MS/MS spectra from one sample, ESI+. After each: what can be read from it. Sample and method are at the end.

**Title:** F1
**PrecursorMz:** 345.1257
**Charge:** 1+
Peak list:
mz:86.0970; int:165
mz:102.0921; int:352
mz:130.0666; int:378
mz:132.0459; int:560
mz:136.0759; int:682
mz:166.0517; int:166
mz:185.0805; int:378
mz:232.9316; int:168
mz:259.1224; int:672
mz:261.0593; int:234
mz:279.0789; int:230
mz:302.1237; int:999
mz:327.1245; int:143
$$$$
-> Low-mass fragments fit 102.0921 C5H12NO+, 86.0970 C5H12N+. Elutes at 64 s.

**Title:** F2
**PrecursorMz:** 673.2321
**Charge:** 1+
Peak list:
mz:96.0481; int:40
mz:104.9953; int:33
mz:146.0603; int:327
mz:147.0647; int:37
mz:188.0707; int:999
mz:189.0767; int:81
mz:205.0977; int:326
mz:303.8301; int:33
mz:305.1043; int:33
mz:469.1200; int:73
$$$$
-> Tentative formulas, best first: C25H41N2O19+ 0.11. Elutes at 66 s.

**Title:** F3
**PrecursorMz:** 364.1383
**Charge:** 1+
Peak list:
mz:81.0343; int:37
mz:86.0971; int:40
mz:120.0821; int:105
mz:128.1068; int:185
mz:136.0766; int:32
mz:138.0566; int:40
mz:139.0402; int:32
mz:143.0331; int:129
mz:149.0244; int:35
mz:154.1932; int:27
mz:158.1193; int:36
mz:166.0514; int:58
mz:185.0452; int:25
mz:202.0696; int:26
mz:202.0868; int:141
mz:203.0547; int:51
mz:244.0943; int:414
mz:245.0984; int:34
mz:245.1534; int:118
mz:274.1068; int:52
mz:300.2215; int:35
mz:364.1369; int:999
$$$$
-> Ion formula probably C16H23NNaO7+. (p = 0.77). Elutes at 90 s.
Peak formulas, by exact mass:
  81.0343: C5H5O+
  86.0971: C5H12N+
  128.1068: C7H14NO+
  136.0766: C8H10NO+
  143.0331: C6H7O4+
  149.0244: C8H5O3+
  185.0452: C8H9O5+ loss of C8H14NNaO2
  202.0696: C6H13NNaO5+ loss of C10H10O2
  202.0868: C12H12NO2+ loss of C4H11NaO5
  203.0547: C8H11O6+ loss of C8H12NNaO
  244.0943: C12H15NNaO3+ loss of C4H8O4
  364.1369: C16H23NNaO7+ precursor

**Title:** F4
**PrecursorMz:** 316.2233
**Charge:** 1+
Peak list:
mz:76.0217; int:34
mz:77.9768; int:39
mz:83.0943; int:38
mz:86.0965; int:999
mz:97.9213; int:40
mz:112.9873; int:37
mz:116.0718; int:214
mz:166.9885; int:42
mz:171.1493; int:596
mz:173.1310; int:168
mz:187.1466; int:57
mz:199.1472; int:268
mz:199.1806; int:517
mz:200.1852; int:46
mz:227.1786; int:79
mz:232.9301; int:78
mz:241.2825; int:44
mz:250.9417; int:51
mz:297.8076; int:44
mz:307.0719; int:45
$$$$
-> Ion formula probably C15H30N3O4+. This spectrum alone may not be enough to confirm it. (p = 0.76). Elutes at 97 s.
Peak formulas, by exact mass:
  86.0965: C5H12N+
  171.1493: C9H19N2O+ loss of C6H11NO3
  199.1806: C11H23N2O+ loss of C4H7NO3

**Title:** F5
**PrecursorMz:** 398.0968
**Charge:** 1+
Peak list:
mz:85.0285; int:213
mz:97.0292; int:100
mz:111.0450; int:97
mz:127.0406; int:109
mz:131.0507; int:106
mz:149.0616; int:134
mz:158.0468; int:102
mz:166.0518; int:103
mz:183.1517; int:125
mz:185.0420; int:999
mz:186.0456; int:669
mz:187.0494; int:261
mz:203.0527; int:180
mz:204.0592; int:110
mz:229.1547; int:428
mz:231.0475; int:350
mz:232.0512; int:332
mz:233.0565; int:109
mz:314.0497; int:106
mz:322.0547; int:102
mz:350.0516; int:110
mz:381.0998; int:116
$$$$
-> Low-mass fragments fit 111.0450 C6H7O2+, 97.0292 C5H5O2+, 85.0285 C4H5O2+. Elutes at 124 s.

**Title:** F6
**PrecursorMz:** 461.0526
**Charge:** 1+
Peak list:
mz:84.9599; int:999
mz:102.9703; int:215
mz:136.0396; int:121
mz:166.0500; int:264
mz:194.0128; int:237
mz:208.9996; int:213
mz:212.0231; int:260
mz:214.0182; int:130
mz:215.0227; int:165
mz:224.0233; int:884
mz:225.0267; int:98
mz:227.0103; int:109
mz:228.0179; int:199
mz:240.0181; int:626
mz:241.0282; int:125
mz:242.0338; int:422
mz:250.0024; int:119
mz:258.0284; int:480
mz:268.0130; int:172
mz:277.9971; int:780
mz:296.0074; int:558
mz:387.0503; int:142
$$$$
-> Neutral losses: C2H2O3 to 387.0503. Elutes at 129 s.

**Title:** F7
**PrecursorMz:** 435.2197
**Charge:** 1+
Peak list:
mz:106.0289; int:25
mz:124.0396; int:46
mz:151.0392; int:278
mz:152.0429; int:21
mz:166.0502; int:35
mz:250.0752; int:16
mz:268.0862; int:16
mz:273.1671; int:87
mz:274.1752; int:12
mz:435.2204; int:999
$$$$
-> Likely formula C18H36O10 ([M+Na]+, ion C18H36NaO10+). A better scan would help confirm this. (p = 0.88). Elutes at 130 s.
Peak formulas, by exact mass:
  151.0392: C8H7O3+
  273.1671: C12H26NaO5+ loss of C6H10O5
  435.2204: C18H36NaO10+ precursor

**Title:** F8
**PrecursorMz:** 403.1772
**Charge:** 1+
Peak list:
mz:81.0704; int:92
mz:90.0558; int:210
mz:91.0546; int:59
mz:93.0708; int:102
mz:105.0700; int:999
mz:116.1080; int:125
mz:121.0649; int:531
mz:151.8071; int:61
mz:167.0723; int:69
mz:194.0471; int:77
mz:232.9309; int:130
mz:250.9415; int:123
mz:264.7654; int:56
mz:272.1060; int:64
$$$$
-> Likely formula C22H26O7 ([M+H]+, ion C22H27O7+). (p = 0.75). Elutes at 204 s.
Peak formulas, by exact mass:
  81.0704: C6H9+
  91.0546: C7H7+
  93.0708: C7H9+
  105.0700: C8H9+
  121.0649: C8H9O+
Candidates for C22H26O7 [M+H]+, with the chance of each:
  Cc1ccc(C2OC3COC(c4ccc(CO)cc4)OC3C(C(O)CO)O2)cc1 (in silico) (15%)
  other (85%)

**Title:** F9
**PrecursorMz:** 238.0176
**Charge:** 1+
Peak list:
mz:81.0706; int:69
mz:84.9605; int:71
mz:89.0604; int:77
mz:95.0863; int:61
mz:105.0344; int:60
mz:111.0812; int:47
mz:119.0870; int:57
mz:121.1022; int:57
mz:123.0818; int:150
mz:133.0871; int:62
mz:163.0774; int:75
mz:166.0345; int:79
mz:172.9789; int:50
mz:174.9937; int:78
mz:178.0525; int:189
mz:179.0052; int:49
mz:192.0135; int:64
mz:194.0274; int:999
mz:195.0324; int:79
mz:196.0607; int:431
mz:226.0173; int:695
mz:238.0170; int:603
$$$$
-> Neutral losses: CO2 to 194.0274. Elutes at 214 s.

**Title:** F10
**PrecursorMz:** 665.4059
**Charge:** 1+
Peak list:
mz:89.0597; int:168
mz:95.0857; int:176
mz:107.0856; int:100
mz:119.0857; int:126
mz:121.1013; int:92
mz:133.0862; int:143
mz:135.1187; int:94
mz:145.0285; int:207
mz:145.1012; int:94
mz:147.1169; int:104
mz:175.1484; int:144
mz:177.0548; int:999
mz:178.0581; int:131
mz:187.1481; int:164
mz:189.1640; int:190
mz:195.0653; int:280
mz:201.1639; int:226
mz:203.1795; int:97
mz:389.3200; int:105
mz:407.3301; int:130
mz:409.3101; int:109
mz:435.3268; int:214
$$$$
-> Tentatively 3-O-trans-Feruloyleuscaphic acid, COc1cc(C=CC(=O)OC2C(O)CC3(C)C(CCC4(C)C3CC=C3C5C(C(=O)O)(CCC(C)C5(C)O)CCC34C)C2(C)C)ccc1O or a related isomer (C40H56O8, [M+H]+). Class: Prenol lipids. (p = 0.51). Elutes at 316 s.
Peak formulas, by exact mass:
  95.0857: C7H11+
  107.0856: C8H11+
  119.0857: C9H11+
  121.1013: C9H13+
  145.0285: C9H5O2+
  145.1012: C11H13+
  147.1169: C11H15+
  175.1484: C13H19+
  177.0548: C10H9O3+
  187.1481: C14H19+
  189.1640: C14H21+
  195.0653: C10H11O4+
  201.1639: C15H21+
  203.1795: C15H23+
  389.3200: C29H41+
  407.3301: C29H43O+
  409.3101: C28H41O2+
  435.3268: C30H43O2+
Candidates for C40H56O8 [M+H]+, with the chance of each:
  3-O-trans-Feruloyleuscaphic acid, COc1cc(C=CC(=O)OC2C(O)CC3(C)C(CCC4(C)C3CC=C3C5C(C(=O)O)(CCC(C)C5(C)O)CCC34C)C2(C)C)ccc1O (14%)
  COc1cc(C=CC(=O)OCC2(C)C(O)CCC3(C)C2CCC2(C)C3CC=C3C4C(C(=O)O)(CCC(C)C4(C)O)CCC32C)ccc1O (13%)
  other (73%)

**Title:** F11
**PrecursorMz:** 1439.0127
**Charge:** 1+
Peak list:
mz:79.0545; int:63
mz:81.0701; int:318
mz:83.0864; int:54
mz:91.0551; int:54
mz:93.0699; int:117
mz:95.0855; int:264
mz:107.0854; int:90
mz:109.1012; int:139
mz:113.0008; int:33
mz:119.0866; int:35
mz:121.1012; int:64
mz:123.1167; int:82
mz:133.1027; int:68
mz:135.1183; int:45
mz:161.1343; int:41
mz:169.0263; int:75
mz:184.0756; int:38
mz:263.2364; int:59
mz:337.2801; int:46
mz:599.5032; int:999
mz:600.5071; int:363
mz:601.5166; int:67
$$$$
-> Ion formula probably C80H146NO16P2+. Another ion of the same compound would help confirm this. Some main peaks are unassigned, so the spectrum may be mixed. Elutes at 351 s.

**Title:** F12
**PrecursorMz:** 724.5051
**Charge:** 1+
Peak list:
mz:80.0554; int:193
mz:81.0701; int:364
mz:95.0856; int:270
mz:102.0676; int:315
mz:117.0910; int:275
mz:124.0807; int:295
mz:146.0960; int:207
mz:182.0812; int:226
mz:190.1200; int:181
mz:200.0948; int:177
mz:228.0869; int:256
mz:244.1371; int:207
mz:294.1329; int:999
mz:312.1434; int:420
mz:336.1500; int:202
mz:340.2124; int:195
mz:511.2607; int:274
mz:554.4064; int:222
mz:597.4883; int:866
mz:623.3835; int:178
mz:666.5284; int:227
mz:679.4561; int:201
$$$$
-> Low-mass fragments fit 146.0960 C10H12N+, 95.0856 C7H11+, 81.0701 C6H9+. Elutes at 393 s.

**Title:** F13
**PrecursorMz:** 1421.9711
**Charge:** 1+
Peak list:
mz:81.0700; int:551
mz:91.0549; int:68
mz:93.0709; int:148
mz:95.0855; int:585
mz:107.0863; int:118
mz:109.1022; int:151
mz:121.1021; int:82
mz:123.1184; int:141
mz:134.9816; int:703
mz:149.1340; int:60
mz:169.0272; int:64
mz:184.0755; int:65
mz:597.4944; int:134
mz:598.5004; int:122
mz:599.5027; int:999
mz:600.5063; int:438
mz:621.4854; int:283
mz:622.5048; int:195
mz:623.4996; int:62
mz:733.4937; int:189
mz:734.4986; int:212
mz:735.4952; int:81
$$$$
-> Low-mass fragments fit 121.1021 C9H13+, 109.1022 C8H13+, 107.0863 C8H11+, 95.0855 C7H11+, 93.0709 C7H9+, 91.0549 C7H7+, 81.0700 C6H9+. Elutes at 416 s.

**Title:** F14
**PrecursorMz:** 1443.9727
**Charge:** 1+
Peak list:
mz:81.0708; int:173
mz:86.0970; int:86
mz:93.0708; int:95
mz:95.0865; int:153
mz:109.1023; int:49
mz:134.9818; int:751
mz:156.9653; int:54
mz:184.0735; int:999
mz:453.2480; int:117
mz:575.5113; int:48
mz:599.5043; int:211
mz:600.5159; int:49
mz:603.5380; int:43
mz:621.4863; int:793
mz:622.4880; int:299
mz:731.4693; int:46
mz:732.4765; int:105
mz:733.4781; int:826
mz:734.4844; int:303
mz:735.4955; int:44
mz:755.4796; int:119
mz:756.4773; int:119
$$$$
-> Low-mass fragments fit 95.0865 C7H11+, 93.0708 C7H9+, 86.0970 C5H12N+, 81.0708 C6H9+. Elutes at 417 s.

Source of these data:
Species: Zea mays
Acquired on: Q-Exactive
Study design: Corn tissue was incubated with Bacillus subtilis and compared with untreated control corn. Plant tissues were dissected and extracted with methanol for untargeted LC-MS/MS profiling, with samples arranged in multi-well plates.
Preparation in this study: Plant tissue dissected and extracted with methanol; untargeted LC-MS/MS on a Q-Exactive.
Material: corn plant tissue
Treatment: untreated control
Extract: methanol
Title: Corn-Bacillus Interaction V
Tags: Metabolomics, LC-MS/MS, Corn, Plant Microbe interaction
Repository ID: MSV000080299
